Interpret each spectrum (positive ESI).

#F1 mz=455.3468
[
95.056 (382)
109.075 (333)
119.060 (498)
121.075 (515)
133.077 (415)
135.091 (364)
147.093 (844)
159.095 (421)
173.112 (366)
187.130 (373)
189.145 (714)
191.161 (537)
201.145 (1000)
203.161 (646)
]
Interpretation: No formula scored well. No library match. RT 308 s.

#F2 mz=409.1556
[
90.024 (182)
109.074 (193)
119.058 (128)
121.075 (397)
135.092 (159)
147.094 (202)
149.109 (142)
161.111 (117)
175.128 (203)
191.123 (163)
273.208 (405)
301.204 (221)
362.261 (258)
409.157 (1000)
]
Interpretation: By mass alone: 135.092 C8H11N2+. No formula scored well. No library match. RT 259 s.

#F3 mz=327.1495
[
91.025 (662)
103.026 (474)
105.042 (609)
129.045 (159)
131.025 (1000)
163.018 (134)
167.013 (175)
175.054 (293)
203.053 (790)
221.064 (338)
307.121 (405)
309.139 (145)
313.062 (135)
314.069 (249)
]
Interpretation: Precursor loses H2O to 309.139. No formula scored well. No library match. RT 282 s.

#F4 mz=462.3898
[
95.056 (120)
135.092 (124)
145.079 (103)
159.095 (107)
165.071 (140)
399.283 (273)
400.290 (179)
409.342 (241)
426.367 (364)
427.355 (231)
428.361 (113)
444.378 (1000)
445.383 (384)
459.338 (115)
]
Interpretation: Precursor loses H2O to 444.378, 2 H2O to 426.367. No formula scored well. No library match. RT 332 s.

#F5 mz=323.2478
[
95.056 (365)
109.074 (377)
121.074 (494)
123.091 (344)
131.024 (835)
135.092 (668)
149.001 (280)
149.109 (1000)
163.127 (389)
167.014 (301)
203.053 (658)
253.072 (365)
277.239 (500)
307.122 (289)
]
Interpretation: By mass alone: 135.092 C8H11N2+. No formula scored well. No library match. RT 293 s.

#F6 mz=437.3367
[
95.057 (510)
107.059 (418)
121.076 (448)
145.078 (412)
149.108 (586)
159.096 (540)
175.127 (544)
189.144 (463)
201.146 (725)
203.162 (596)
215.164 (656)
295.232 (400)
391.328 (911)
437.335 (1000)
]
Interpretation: By mass alone: 121.076 C7H9N2+. No formula scored well. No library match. RT 305 s.

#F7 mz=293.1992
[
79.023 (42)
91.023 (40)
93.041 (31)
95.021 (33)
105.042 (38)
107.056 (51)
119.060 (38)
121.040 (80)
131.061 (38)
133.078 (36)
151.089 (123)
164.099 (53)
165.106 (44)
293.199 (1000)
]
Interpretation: By mass alone: 131.061 C8H7N2+. No formula scored well. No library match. RT 293 s.

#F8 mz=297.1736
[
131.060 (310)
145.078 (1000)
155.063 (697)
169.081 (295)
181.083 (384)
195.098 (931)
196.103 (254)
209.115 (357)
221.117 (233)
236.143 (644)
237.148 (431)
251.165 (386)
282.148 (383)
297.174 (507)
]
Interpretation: No formula scored well. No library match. RT 238 s.

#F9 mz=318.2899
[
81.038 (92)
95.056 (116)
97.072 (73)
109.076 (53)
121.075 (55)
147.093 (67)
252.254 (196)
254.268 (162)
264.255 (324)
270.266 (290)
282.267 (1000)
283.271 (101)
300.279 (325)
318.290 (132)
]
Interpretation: Precursor loses H2O to 300.279, 2 H2O to 282.267. By mass alone: 109.076 C6H9N2+. No formula scored well. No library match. RT 280 s.

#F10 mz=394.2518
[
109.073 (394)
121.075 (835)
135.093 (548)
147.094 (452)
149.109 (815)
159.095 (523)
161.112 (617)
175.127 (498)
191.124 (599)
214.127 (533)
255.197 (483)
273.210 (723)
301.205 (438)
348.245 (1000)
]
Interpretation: Precursor loses CH2O2 to 348.245. No formula scored well. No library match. RT 252 s.

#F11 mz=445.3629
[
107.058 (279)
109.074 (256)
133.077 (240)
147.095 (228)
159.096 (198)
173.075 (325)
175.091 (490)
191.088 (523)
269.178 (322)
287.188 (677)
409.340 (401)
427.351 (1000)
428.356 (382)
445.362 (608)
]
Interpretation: Precursor loses H2O to 427.351, 2 H2O to 409.340. No formula scored well. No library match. RT 329 s.

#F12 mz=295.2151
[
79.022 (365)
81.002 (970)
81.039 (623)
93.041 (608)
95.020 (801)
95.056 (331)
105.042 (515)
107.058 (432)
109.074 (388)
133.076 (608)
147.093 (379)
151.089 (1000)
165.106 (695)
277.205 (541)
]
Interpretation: Precursor loses H2O to 277.205. By mass alone: 133.076 C8H9N2+. No formula scored well. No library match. RT 314 s.

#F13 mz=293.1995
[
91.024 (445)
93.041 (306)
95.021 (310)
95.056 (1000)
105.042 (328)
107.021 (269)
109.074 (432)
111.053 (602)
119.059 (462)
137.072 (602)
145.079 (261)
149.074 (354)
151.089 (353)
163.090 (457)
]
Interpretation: No formula scored well. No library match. RT 267 s.

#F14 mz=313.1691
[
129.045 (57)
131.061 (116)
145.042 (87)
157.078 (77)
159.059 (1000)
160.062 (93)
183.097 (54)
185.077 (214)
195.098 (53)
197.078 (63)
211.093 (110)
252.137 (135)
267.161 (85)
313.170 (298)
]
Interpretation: By mass alone: 131.061 C8H7N2+, 129.045 C8H5N2+. No formula scored well. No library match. RT 240 s.

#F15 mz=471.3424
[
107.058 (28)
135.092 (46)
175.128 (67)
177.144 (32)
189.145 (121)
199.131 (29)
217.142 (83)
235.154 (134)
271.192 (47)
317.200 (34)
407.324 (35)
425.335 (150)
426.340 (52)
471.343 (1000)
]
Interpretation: Precursor loses CH2O2 to 425.335. No formula scored well. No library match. RT 306 s.

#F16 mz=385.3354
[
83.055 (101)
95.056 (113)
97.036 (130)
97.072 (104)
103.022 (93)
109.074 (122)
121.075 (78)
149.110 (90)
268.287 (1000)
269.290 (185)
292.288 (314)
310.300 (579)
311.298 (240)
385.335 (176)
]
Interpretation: No formula scored well. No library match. RT 327 s.

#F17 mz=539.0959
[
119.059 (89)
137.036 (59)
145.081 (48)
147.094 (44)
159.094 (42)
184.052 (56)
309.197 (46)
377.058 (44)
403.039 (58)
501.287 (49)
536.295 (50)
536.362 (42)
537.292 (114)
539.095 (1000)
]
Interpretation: No formula scored well. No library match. RT 242 s.

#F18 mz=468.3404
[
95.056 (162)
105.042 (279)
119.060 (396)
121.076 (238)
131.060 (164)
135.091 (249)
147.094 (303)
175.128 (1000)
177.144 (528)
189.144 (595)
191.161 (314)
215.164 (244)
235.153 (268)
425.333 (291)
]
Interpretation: Precursor loses HNCO to 425.333. By mass alone: 135.091 C8H11N2+, 121.076 C7H9N2+. No formula scored well. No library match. RT 331 s.

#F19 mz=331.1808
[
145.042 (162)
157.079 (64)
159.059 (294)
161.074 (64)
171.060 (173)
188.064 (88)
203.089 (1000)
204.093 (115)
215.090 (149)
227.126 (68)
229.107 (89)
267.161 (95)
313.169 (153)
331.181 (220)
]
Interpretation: Precursor loses H2O to 313.169. Formula candidates: C14H27N4O3S+ (53% of fragment height). Top candidate: [M+H]+ of C14H26N4O3S. If C14H27N4O3S+: assigned ions: 313.169 C14H25N4O2S+, 161.074 C6H13N2OS+, 159.059 C6H11N2OS+, 157.079 C7H13N2S+. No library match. RT 239 s.

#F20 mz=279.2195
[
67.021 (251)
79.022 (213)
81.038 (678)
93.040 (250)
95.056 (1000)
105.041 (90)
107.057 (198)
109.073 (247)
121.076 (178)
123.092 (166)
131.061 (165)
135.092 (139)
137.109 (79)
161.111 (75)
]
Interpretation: By mass alone: 135.092 C8H11N2+, 123.092 C7H11N2+, 121.076 C7H9N2+. No formula scored well. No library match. RT 302 s.

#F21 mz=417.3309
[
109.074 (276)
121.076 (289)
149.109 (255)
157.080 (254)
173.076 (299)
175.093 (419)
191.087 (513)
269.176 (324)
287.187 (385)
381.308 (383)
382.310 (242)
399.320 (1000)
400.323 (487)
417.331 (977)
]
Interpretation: Precursor loses H2O to 399.320, 2 H2O to 381.308. By mass alone: 121.076 C7H9N2+. No formula scored well. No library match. RT 303 s.

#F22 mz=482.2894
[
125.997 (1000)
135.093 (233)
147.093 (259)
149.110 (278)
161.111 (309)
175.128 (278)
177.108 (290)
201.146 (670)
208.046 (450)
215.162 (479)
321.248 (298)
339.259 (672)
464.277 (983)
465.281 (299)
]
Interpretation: Precursor loses H2O to 464.277. No formula scored well. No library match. RT 232 s.

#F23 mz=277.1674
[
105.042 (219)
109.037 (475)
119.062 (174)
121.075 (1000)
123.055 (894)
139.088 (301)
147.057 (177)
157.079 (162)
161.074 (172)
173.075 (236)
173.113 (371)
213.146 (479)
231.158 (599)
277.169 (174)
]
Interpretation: By mass alone: 123.055 C6H7N2O+. No formula scored well. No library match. RT 238 s.

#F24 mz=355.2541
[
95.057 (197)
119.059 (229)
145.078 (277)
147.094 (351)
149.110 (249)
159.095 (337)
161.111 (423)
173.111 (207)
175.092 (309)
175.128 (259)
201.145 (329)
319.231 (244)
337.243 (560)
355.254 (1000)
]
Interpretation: Precursor loses H2O to 337.243. No formula scored well. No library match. RT 254 s.

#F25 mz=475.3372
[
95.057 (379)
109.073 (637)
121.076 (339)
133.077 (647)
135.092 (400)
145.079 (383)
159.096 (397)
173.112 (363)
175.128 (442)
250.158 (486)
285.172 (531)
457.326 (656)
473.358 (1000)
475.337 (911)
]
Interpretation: Precursor loses H2O to 457.326. By mass alone: 121.076 C7H9N2+. No formula scored well. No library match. RT 250 s.

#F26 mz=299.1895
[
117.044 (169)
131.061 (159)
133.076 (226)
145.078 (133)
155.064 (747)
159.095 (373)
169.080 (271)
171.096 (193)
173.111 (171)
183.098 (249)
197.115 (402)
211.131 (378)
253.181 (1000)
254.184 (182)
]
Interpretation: No formula scored well. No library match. RT 289 s.

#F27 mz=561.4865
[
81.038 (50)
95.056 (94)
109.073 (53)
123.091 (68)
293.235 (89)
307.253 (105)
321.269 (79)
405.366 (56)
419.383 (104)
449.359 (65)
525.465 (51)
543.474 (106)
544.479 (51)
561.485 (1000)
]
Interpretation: Precursor loses 2 H2O to 525.465. No formula scored well. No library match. RT 316 s.

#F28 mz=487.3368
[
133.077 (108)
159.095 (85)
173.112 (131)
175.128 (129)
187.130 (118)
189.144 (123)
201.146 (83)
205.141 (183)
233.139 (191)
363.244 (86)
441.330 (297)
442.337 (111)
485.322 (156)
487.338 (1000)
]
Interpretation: Precursor loses CH2O2 to 441.330. No formula scored well. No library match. RT 261 s.

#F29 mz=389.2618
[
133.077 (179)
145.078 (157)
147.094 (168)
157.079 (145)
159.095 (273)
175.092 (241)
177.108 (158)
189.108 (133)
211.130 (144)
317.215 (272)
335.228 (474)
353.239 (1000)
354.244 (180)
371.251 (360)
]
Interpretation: Precursor loses H2O to 371.251, 2 H2O to 353.239. No formula scored well. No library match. RT 231 s.

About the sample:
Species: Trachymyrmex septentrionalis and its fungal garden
MS platform: impact HD
Study design: Extracts of Trachymyrmex septentrionalis fungus gardens were collected on sampling trips in New Jersey (2017) and North Carolina (2019) and profiled by LC-MS/MS. The design is observational, comparing sampling region and garden chamber, with blanks, QC and standards included.
Extract: dichloromethane:methanol 2:1
Chamber: top
Latitude and longitude as deposited: 39.72 N, 74.69 W
Material: fungus garden
Project: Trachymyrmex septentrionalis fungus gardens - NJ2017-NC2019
Tags: Trachymyrmex septentrionalis, Fungus garden, Fungus-growing ants
